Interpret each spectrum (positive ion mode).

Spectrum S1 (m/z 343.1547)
(147.129,120)
(163.021,78)
(163.046,147)
(163.077,999) = C10H11O2+
(164.083,134)
(207.097,70)
(232.096,91)
(302.952,67)
(325.247,101)
(341.278,126)
What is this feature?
Tentatively Di(propylene glycol) dibenzoate, CC(COCC(C)OC(=O)c1ccccc1)OC(=O)c1ccccc1 (C20H22O5, [M+H]+). A better scan would help confirm this. Estimated probability 0.51. It comes off at 523 s.
Possible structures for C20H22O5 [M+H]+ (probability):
  0.51 Di(propylene glycol) dibenzoate, CC(COCC(C)OC(=O)c1ccccc1)OC(=O)c1ccccc1
  0.19 2-(2-benzoyloxypropoxy)propyl benzoate, CC(COC(=O)c1ccccc1)OCC(C)OC(=O)c1ccccc1
  0.08 3-(3-benzoyloxypropoxy)propyl benzoate, O=C(OCCCOCCCOC(=O)c1ccccc1)c1ccccc1
  0.22 other

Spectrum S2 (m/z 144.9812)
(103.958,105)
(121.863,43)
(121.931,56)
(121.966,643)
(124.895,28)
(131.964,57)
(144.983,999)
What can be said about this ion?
Likely inorganic or metal-containing ion. Estimated probability 0.80. It comes off at 527 s.

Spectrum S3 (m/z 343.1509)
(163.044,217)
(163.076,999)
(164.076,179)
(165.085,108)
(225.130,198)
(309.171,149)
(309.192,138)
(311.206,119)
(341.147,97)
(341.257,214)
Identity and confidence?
Tentatively Di(propylene glycol) dibenzoate, CC(COCC(C)OC(=O)c1ccccc1)OC(=O)c1ccccc1 (C20H22O5, [M+H]+). Much of the strong signal is not assigned to this ion. It comes off at 566 s.

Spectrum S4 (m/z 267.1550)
(248.220,46)
(249.147,175) = C13H22NaO3+ loss of H2O
(267.158,999) = C13H24NaO4+ precursor
Best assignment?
Ion formula probably C13H24NaO4+. A better scan would help confirm this. Estimated probability 0.88. It comes off at 530 s.

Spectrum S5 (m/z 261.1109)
(183.118,54) = C14H15+ loss of CH2O4
(259.096,49)
(261.113,999) = C15H17O4+ precursor
What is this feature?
Ion formula probably C15H17O4+. A better scan would help confirm this. Estimated probability 0.84. It comes off at 549 s.

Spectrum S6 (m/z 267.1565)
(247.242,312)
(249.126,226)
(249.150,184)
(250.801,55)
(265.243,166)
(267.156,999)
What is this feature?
Ion formula probably C15H23O4+. A better scan would help confirm this. It comes off at 569 s.

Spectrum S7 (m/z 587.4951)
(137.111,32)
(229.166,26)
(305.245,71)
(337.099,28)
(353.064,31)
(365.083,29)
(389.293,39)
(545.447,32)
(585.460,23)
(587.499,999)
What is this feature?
Composition C36H68NaO4+; not identified further. This ion alone may not settle the call. It comes off at 574 s.

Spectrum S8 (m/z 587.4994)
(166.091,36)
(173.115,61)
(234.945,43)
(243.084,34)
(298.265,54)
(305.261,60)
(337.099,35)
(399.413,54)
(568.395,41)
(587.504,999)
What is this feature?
Composition C36H68NaO4+; not identified further. This ion alone may not settle the call. It comes off at 575 s.

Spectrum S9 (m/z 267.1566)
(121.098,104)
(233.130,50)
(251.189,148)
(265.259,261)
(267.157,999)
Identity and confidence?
Ion formula probably C15H23O4+. A better scan would help confirm this. It comes off at 572 s.

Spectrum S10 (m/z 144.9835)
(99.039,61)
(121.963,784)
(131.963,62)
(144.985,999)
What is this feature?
Ion formula probably C5H2N2NaS+. It comes off at 560 s.

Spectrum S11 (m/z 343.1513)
(105.033,304) = C7H5O+ benzoyl
(163.020,160)
(163.074,999) = C10H11O2+ (piece *CC(C)OC(=O)c1ccccc1)
(303.165,108)
(325.216,136)
(341.226,155)
(341.265,465)
Which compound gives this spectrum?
[M+H]+ of C20H22O5, probably Di(propylene glycol) dibenzoate, CC(COCC(C)OC(=O)c1ccccc1)OC(=O)c1ccccc1. Likely class: Benzene and substituted derivatives. Estimated probability 0.77. It comes off at 577 s.
Possible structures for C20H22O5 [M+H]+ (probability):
  0.77 Di(propylene glycol) dibenzoate, CC(COCC(C)OC(=O)c1ccccc1)OC(=O)c1ccccc1
  0.23 other

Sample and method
Mass spectrometer: maXis
Sample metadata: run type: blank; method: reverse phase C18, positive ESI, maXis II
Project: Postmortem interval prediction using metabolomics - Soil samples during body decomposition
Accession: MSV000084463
